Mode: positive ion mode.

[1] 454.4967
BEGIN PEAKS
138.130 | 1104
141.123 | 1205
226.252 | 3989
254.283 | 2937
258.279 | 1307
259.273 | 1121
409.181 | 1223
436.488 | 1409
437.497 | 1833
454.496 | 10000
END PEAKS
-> Best ion formula, uncertain: C30H64NO+. It comes off at 709 s.

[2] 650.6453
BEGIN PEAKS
252.262 | 1830
264.266 | 10000 C18H34N+
265.268 | 4065
266.275 | 1453
282.278 | 3142 C18H36NO+
284.293 | 3674 C18H38NO+
285.298 | 2164
630.622 | 1718
631.614 | 1760
632.636 | 1438 C42H82NO2+
END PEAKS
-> Tentatively the lipid Cer 42:1;O2 (C42H83NO3, [M+H]+). A better scan would help confirm this. (p = 0.69). It comes off at 716 s.

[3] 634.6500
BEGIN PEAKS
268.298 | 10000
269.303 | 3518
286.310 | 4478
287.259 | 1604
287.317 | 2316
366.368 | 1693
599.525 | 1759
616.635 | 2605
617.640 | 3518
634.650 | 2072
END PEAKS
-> Best ion formula, uncertain: C42H84NO2+. A better scan would help confirm this. Much of the strong signal is not assigned to this ion. It comes off at 683 s.

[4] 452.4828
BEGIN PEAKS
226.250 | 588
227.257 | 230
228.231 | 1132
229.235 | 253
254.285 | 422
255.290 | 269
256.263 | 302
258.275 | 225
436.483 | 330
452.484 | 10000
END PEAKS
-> Best ion formula, uncertain: C30H62NO+. A better scan would help confirm this. It comes off at 729 s.

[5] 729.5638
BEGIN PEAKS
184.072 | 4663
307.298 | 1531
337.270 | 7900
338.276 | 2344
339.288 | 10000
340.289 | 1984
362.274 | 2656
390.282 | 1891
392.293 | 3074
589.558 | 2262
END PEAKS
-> No formula scored well. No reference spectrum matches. It comes off at 737 s.

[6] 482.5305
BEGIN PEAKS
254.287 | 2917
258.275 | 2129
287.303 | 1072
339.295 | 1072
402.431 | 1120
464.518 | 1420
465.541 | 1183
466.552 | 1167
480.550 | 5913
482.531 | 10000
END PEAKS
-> No formula scored well. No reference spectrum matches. It comes off at 712 s.

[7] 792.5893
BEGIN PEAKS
146.982 | 1954
184.073 | 10000
185.076 | 1265
522.597 | 813 C36H76N+
604.536 | 829 C35H75NO4P+
605.549 | 862 C39H73O4+
733.512 | 1576 C43H74O7P+
734.525 | 1470 C43H75O7P+•
747.501 | 690
792.587 | 1240 precursor
END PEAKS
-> Probably PC O-38:6, C46H82NO7P, as [M+H]+. (p = 0.74). It comes off at 729 s.

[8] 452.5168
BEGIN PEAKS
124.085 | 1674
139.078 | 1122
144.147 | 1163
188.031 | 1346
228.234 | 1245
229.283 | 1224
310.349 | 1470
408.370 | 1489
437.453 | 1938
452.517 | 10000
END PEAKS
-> Best ion formula, uncertain: C31H66N+. A better scan would help confirm this. Much of the strong signal is not assigned to this ion. It comes off at 637 s.

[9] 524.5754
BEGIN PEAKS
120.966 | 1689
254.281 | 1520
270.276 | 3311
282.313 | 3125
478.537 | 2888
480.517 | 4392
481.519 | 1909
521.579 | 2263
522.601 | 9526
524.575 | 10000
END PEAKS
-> Mass differences fit C2H6O to 478.537. No formula scored well. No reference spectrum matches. It comes off at 626 s.

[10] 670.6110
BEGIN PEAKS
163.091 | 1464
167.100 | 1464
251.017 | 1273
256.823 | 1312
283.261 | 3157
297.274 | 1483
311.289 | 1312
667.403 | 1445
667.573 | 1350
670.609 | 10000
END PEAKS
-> Composition C42H81NNaO3+; not identified further. Another ion of the same compound would help confirm this. It comes off at 784 s.

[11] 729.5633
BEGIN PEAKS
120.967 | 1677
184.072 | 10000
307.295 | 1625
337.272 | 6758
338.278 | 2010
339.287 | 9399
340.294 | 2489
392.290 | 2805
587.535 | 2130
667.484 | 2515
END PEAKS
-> No formula scored well. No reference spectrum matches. It comes off at 634 s.

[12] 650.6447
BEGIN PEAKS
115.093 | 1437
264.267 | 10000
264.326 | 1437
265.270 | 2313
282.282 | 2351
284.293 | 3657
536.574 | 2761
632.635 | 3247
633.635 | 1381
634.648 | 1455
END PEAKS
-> Tentatively the lipid Cer 42:1;O2 (C42H83NO3, [M+H]+). It comes off at 704 s.

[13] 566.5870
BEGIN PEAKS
282.313 | 8350 C19H40N+
283.322 | 1438
298.303 | 1561
311.291 | 1947
506.564 | 1913 C35H72N+
506.604 | 1492
520.581 | 10000 C36H74N+
521.588 | 4192
548.573 | 1859 C37H74NO+
564.616 | 1790
END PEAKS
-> Best ion formula, uncertain: C37H76NO2+. A better scan would help confirm this. (p = 0.72). It comes off at 774 s.

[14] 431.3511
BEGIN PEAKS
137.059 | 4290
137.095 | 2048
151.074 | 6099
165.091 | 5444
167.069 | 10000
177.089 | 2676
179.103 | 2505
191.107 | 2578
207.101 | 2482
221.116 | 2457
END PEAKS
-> Ranked ion formulas (unconfirmed): C28H47O3+ (score 0.59, explains 58%). Assuming C28H47O3+: main product ions: 221.116 C13H17O3+, 207.101 C12H15O3+, 191.107 C12H15O2+, 167.069 C9H11O3+, 165.091 C10H13O2+, 151.074 C9H11O2+, 137.095 C9H13O+, 137.059 C8H9O2+. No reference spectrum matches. It comes off at 611 s.

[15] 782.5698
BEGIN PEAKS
184.073 | 10000
185.076 | 1034
389.305 | 1012 C25H41O3+
390.303 | 768
392.294 | 768 C27H38NO+
575.504 | 790 C37H67O4+
639.584 | 660
724.507 | 1113
780.529 | 725
782.563 | 797 precursor
END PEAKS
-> Best ion formula, uncertain: C44H81NO8P+. Likely class: Glycerophospholipids. (p = 0.54). It comes off at 654 s.

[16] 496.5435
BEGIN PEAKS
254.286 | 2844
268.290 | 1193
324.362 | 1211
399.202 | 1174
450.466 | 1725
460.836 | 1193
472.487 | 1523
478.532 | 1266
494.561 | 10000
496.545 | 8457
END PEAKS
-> Mass differences fit H2O to 478.532. No formula scored well. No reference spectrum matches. It comes off at 661 s.

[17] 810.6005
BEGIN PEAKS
67.953 | 1011
110.022 | 900 C5H4NO2+
146.983 | 758 C4H4O4P+
163.144 | 743
184.073 | 10000
207.998 | 2781
264.269 | 1153 C18H34N+
612.610 | 853 C42H78NO+
808.588 | 758
810.594 | 1500 precursor
END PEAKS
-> Tentatively the lipid PC 38:4 (C46H84NO8P, [M+H]+). A better scan would help confirm this. (p = 0.64). It comes off at 654 s.

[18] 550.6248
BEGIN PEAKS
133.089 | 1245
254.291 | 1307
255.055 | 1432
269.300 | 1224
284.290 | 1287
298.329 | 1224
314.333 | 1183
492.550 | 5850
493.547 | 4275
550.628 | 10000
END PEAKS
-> Best ion formula, uncertain: C38H80N+. Much of the strong signal is not assigned to this ion. It comes off at 765 s.

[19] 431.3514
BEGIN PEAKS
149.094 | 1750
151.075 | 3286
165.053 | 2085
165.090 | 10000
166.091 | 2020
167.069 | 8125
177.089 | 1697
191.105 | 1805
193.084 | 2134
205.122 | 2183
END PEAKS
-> Ranked ion formulas (unconfirmed): C28H47O3+ (score 0.25, explains 70%). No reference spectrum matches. It comes off at 617 s.

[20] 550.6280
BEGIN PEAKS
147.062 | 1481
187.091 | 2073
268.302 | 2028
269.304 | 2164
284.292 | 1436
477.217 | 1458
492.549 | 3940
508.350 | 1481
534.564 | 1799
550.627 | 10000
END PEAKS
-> Best ion formula, uncertain: C38H80N+. A better scan would help confirm this. Much of the strong signal is not assigned to this ion. It comes off at 637 s.

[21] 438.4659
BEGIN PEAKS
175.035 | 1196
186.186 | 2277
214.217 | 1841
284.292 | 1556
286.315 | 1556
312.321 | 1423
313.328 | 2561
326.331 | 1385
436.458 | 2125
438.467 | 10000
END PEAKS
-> Best ion formula, uncertain: C29H60NO+. A better scan would help confirm this. It comes off at 698 s.

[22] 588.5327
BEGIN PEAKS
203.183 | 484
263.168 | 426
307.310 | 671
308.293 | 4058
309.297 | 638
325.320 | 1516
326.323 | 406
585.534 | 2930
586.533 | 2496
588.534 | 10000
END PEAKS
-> Best ion formula, uncertain: C36H71NNaO3+. Another ion of the same compound would help confirm this. It comes off at 743 s.

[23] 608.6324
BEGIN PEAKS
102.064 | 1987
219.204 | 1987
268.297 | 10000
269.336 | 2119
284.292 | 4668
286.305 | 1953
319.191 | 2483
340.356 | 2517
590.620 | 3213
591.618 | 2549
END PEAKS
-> Best ion formula, uncertain: C40H82NO2+. Much of the strong signal is not assigned to this ion. It comes off at 749 s.

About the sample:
Source: Homo sapiens
Instrument: maXis
Treatment: uncultured sputum
Clinical group: cystic fibrosis
Material: cystic fibrosis sputum
Title: WinCF pH Experiment Dec 2015
Repository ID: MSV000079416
